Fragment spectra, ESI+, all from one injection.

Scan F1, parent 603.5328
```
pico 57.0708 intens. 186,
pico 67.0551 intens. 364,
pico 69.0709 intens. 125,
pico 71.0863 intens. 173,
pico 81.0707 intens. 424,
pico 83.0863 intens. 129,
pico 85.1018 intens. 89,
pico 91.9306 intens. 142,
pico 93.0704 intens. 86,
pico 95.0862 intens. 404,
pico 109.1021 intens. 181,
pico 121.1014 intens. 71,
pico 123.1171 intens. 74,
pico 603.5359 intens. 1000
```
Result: Tentative composition C39H71O4+. Elutes at 12.3 min.
Assigned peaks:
603.5359 precursor
123.1171 C9H15+
121.1014 C9H13+
109.1021 C8H13+
95.0862 C7H11+
93.0704 C7H9+
85.1018 C6H13+
83.0863 C6H11+
81.0707 C6H9+
71.0863 C5H11+
69.0709 C5H9+
67.0551 C5H7+
57.0708 C4H9+

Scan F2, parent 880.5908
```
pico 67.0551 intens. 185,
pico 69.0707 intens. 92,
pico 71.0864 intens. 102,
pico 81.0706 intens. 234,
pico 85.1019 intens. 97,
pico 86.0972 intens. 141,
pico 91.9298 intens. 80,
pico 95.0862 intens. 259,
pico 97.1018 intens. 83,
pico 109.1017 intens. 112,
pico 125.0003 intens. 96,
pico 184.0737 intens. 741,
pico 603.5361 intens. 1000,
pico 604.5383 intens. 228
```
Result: The ion is C45H87NO13P+. Class: Glycerophospholipids. This scan alone may not settle the call. Elutes at 12.3 min.
Assigned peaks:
603.5361 C39H71O4+
184.0737 C5H15NO4P+
125.0003 C2H6O4P+
109.1017 C8H13+
97.1018 C7H13+
95.0862 C7H11+
85.1019 C6H13+
81.0706 C6H9+
71.0864 C5H11+
69.0707 C5H9+
67.0551 C5H7+

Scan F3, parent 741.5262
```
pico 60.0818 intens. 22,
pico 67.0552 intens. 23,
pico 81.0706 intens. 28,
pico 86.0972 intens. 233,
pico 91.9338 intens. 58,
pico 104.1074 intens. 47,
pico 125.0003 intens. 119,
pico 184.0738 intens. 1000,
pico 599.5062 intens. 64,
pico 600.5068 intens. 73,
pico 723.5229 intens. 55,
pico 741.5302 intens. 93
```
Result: Tentative composition C41H75NO8P+. The selected precursor is its M+1 isotope peak. Elutes at 12.3 min.

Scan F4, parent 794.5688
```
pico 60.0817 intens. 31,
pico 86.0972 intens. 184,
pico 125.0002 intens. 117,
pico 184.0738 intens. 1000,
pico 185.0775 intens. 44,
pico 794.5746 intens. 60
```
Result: Tentative composition C45H81NO8P+. Elutes at 12.3 min.
Assigned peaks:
794.5746 precursor
184.0738 C5H15NO4P+
125.0002 C2H6O4P+
86.0972 C5H12N+

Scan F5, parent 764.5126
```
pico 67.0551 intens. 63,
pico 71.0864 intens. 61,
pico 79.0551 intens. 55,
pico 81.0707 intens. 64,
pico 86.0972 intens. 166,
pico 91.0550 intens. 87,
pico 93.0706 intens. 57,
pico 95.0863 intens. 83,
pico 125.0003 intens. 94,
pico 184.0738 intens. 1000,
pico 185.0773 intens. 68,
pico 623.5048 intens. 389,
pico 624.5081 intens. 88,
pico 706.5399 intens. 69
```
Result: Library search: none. Formula: undetermined. Low-mass fragments fit 95.0863 C7H11+, 93.0706 C7H9+, 91.0550 C7H7+, 86.0972 C5H12N+, 81.0707 C6H9+, 79.0551 C6H7+, 71.0864 C5H11+, 67.0551 C5H7+. Elutes at 12.3 min.

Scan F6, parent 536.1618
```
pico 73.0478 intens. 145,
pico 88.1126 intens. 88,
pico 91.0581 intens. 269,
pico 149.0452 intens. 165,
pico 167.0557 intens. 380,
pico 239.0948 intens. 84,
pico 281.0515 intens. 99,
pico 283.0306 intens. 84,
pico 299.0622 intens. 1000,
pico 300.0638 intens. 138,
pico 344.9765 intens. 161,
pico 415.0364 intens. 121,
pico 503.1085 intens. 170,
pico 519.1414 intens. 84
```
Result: Likely siloxane background ion. Elutes at 12.4 min.

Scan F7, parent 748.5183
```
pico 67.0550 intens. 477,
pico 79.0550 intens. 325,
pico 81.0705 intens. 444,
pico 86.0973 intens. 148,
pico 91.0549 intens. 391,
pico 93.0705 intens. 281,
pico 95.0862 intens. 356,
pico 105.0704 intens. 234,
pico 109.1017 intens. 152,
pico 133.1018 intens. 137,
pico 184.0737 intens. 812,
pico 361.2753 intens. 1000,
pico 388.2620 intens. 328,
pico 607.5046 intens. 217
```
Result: Tentative composition C39H75NO10P+. This scan alone may not settle the call. Elutes at 12.4 min.
Assigned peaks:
388.2620 C20H39NO4P+
361.2753 C23H37O3+
184.0737 C5H15NO4P+
133.1018 C10H13+
109.1017 C8H13+
105.0704 C8H9+
95.0862 C7H11+
93.0705 C7H9+
91.0549 C7H7+
86.0973 C5H12N+
81.0705 C6H9+
79.0550 C6H7+
67.0550 C5H7+

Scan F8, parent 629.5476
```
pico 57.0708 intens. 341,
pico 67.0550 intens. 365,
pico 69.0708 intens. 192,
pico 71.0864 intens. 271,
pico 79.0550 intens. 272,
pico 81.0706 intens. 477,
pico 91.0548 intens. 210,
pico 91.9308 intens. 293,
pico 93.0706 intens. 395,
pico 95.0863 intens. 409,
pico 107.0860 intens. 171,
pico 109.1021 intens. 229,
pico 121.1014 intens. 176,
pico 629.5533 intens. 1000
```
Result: Tentative composition C41H73O4+. This scan alone may not settle the call. Elutes at 12.5 min.
Assigned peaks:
629.5533 precursor
121.1014 C9H13+
109.1021 C8H13+
107.0860 C8H11+
95.0863 C7H11+
93.0706 C7H9+
91.0548 C7H7+
81.0706 C6H9+
79.0550 C6H7+
71.0864 C5H11+
69.0708 C5H9+
67.0550 C5H7+
57.0708 C4H9+

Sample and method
Sample origin: Homo sapiens
MS platform: Q-Exactive
Preparation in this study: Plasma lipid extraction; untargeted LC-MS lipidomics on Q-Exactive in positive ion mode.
This injection: material: plasma; clinical group: early-stage lung cancer; method: positive mode LC-MS, Q-Exactive
Dataset: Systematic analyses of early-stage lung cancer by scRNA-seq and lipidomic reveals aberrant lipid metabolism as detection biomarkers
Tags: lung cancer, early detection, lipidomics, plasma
